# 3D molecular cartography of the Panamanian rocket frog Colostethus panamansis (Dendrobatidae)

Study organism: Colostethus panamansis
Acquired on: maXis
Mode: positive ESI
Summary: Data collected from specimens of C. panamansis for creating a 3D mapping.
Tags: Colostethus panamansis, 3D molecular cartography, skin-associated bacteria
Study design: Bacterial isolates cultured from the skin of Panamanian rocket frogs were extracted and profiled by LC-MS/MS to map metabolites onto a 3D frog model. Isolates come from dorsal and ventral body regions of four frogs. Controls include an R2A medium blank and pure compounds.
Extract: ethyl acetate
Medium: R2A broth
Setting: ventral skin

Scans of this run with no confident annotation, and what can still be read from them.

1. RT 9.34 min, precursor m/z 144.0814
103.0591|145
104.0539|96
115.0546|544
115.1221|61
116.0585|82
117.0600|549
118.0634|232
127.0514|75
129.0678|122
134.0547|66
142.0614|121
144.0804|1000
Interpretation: The ion is C10H10N+. A better scan would help confirm this.

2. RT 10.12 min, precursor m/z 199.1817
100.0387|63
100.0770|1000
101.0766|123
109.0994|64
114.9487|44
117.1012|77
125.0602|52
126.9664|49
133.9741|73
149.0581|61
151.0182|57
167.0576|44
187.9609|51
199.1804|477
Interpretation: Candidate ion formulas, none certain: C11H23N2O+ 0.24. Low-mass fragments fit 117.1012 C5H13N2O+.

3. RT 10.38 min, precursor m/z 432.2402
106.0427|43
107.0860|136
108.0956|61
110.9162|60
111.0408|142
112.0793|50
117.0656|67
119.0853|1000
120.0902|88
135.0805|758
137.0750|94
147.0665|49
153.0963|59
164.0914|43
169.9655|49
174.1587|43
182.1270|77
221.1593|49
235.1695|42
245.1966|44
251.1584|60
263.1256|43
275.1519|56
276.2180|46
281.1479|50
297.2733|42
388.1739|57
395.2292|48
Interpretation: Best ion formula, uncertain: C24H34NO6+. (p = 0.80).
Annotated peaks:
  107.0860 C8H11+
  119.0853 C9H11+
  135.0805 C9H11O+
  147.0665 C6H11O4+
  164.0914 C6H14NO4+
  235.1695 C15H23O2+
  263.1256 C15H19O4+
  388.1739 C21H26NO6+ loss of C3H8

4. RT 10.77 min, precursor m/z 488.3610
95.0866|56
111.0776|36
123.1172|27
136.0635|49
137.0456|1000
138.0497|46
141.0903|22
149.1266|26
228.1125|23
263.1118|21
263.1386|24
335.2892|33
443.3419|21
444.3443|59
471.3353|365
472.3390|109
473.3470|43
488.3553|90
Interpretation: Mass differences fit NH3 to 471.3353. Low-mass fragments fit 95.0866 C7H11+.

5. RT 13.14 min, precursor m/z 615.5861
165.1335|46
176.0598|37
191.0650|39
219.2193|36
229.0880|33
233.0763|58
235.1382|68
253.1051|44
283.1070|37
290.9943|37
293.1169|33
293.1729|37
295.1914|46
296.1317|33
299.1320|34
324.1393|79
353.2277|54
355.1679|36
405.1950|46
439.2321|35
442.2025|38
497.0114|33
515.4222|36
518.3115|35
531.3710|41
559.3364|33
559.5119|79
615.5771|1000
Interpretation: Best ion formula, uncertain: C38H76N2NaO2+. This ion alone may not settle the call.

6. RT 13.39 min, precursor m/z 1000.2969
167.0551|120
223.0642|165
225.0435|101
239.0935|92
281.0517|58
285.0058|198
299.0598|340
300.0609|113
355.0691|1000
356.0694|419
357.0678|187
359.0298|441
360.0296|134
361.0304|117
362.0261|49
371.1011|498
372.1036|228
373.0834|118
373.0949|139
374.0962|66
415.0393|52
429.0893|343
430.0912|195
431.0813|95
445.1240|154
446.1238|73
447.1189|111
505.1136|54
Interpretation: Reads as siloxane background ion. (p = 0.95)

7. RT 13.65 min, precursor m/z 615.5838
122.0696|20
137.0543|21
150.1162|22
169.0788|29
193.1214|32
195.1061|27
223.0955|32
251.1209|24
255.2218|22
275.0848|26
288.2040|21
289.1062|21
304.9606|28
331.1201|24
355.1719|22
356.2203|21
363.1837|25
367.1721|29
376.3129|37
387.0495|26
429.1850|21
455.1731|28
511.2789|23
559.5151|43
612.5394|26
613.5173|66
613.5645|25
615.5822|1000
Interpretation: The ion is C38H76N2NaO2+. This ion alone may not settle the call.
